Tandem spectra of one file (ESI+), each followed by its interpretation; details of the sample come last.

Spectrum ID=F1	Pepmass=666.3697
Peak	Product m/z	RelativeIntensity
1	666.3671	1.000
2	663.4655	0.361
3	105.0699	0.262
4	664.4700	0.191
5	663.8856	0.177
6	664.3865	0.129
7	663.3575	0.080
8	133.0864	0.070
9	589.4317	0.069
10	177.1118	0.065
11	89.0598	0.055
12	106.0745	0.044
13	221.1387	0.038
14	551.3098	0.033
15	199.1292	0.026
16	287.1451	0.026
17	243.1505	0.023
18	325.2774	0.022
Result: Small ions: 105.0699 C8H9+, 89.0598 C4H9O2+. Possible markers: 89.0598 (polyethylene glycol unit). Observed at 6.5 min.

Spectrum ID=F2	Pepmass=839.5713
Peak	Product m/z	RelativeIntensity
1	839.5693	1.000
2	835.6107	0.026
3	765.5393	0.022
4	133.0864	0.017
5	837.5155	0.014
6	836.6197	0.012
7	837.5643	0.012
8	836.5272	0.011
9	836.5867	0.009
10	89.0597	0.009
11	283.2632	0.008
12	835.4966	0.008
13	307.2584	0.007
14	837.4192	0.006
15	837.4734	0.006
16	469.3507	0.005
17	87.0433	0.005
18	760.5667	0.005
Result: Tentative composition C41H84NaO15+. This ion alone may not settle the call. Observed at 6.6 min.

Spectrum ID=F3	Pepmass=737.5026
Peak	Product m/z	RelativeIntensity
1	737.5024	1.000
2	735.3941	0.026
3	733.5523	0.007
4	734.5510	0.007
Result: Ion formula C36H74NaO13+; adduct and structure open. This ion alone may not settle the call. Observed at 6.4 min.

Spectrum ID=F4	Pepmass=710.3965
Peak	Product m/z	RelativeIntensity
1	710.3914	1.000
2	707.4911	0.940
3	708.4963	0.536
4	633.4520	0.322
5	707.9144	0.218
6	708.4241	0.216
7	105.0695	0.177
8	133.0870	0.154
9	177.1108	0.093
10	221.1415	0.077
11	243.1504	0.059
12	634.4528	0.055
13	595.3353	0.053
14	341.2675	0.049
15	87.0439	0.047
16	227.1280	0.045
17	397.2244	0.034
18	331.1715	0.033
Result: Small ions: 105.0695 C8H9+, 87.0439 C4H7O2+. Observed at 6.5 min.

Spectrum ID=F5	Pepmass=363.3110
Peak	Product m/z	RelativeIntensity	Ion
1	363.3103	1.000	C20H43O5+ (precursor)
2	89.0601	0.872
3	195.1227	0.734	C8H19O5+ (C12H24 lost)
4	133.0853	0.618
5	177.1145	0.204
6	85.1021	0.155
7	257.2478	0.113	C16H33O2+ (C4H10O3 lost)
8	151.0952	0.111
9	213.2222	0.074
10	169.1950	0.072	C12H25+ (C8H18O5 lost)
11	107.0710	0.059	C4H11O3+
12	113.1331	0.053	C8H17+
13	99.1149	0.043
14	319.2849	0.042	C18H39O4+ (C2H4O lost)
15	196.1254	0.041
16	178.1130	0.035
17	361.2740	0.023
18	117.0924	0.021
Result: Tentatively 3,6,9,12-Tetraoxatetracosan-1-ol, CCCCCCCCCCCCOCCOCCOCCOCCO or a related isomer (C20H42O5, [M+H]+). Likely class: Organooxygen compounds. Observed at 6.5 min.
Possible structures for C20H42O5 [M+H]+ (probability): 3,6,9,12-Tetraoxatetracosan-1-ol, CCCCCCCCCCCCOCCOCCOCCOCCO 0.41 | not listed 0.59

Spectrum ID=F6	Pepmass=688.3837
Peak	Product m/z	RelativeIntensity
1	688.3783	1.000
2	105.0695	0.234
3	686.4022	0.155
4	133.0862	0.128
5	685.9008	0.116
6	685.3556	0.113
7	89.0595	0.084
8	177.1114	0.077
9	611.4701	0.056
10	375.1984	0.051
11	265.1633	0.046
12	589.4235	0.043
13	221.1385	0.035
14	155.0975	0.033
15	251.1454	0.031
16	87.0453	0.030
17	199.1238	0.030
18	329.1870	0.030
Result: Small ions: 105.0695 C8H9+, 89.0595 C4H9O2+. Possible markers: 89.0595 (polyethylene glycol unit). Observed at 6.5 min.

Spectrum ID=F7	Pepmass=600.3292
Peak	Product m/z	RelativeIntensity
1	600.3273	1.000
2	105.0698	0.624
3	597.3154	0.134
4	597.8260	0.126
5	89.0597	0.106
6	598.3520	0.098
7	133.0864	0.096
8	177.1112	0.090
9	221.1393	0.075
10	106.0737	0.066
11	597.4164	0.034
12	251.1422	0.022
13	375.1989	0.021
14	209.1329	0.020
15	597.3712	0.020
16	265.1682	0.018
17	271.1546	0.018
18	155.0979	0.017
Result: Small ions: 105.0698 C8H9+, 89.0597 C4H9O2+. Possible markers: 89.0597 (polyethylene glycol unit). Observed at 6.6 min.

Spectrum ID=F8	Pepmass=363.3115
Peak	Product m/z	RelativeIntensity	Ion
1	363.3104	1.000	C20H43O5+ (precursor)
2	89.0605	0.758
3	195.1232	0.618	C8H19O5+ (C12H24 lost)
4	133.0853	0.586
5	85.1016	0.142	C6H13+
6	151.0971	0.109	C6H15O4+
7	177.1132	0.109
8	257.2479	0.086	C16H33O2+ (C4H10O3 lost)
9	107.0701	0.083	C4H11O3+
10	196.1301	0.083
11	127.1470	0.064	C9H19+
12	99.1176	0.054	C7H15+
13	113.1340	0.046
14	134.0886	0.043
15	169.1937	0.043
16	340.2153	0.024
17	205.0057	0.022
18	213.2234	0.022
Result: Tentatively 3,6,9,12-Tetraoxatetracosan-1-ol, CCCCCCCCCCCCOCCOCCOCCOCCO or a related isomer (C20H42O5, [M+H]+). This scan alone may not settle the call. Observed at 6.5 min.
Possible structures for C20H42O5 [M+H]+ (probability): 3,6,9,12-Tetraoxatetracosan-1-ol, CCCCCCCCCCCCOCCOCCOCCOCCO 0.34 | 2-[2-[2-[2-(2-methylundecoxy)ethoxy]ethoxy]ethoxy]ethanol, CCCCCCCCCC(C)COCCOCCOCCOCCO 0.03 | not listed 0.63

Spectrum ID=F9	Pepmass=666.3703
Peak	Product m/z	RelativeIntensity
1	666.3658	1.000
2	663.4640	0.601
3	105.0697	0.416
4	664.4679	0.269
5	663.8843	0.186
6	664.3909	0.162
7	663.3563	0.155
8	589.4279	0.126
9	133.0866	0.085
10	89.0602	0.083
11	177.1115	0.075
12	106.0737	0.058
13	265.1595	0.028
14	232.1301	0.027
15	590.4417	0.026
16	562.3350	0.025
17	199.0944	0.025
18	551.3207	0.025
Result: Small ions: 105.0697 C8H9+, 89.0602 C4H9O2+. Observed at 6.5 min.

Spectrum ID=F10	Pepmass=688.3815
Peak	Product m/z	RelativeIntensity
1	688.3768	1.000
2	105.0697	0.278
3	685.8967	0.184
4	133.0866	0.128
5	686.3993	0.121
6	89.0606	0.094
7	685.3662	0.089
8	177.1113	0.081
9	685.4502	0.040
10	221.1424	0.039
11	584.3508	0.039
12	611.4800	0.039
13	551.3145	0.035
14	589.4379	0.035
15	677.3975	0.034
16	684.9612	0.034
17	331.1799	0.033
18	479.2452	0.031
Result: Small ions: 105.0697 C8H9+. Observed at 6.5 min.

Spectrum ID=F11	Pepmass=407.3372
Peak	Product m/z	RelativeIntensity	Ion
1	407.3367	1.000	C22H47O6+ (precursor)
2	89.0601	0.905
3	133.0853	0.904
4	239.1497	0.620
5	177.1123	0.346
6	257.2487	0.194
7	85.1022	0.176
8	113.1315	0.115	C8H17+
9	301.2750	0.112
10	99.1186	0.105
11	151.0982	0.100
12	169.1982	0.098
13	363.3104	0.084	C20H43O5+ (C2H4O lost)
14	213.2219	0.075
15	170.1976	0.053
16	97.1014	0.048	C7H13+
17	221.1414	0.048
18	240.1550	0.042
Result: Tentatively Laureth-5, CCCCCCCCCCCCOCCOCCOCCOCCOCCO or a related isomer (C22H46O6, [M+H]+). This scan alone may not settle the call. Observed at 6.5 min.
Possible structures for C22H46O6 [M+H]+ (probability): Laureth-5, CCCCCCCCCCCCOCCOCCOCCOCCOCCO 0.30 | CCCCCCCC(C)CCCOCCOCCOCCOCCOCCO 0.12 | CCCCCCC(C)CCCCOCCOCCOCCOCCOCCO 0.04 | CCCCCCCCCCC(C)OCCOCCOCCOCCOCCO 0.03 | not listed 0.51

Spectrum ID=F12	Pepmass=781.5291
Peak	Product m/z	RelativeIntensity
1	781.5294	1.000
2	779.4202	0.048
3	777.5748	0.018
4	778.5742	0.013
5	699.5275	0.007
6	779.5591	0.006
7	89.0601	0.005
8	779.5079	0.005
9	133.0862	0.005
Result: Tentative composition C38H78NaO14+. This ion alone may not settle the call. Observed at 6.3 min.

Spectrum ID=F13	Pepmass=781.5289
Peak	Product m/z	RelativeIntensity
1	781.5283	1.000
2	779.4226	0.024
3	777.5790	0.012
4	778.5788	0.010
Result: Tentative composition C38H78NaO14+. This ion alone may not settle the call. Observed at 6.4 min.

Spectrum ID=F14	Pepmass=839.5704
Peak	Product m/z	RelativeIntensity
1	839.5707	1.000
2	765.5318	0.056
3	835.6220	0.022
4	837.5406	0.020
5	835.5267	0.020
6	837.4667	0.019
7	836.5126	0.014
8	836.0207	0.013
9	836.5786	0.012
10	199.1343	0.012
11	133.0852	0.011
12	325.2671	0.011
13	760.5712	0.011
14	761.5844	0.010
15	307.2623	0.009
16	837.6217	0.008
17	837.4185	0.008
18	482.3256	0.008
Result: Tentative composition C41H84NaO15+. This ion alone may not settle the call. Observed at 6.5 min.

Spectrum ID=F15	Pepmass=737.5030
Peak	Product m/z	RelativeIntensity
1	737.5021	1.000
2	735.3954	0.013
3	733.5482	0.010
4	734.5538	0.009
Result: Tentative composition C36H74NaO13+. This scan alone may not settle the call. Observed at 6.4 min.
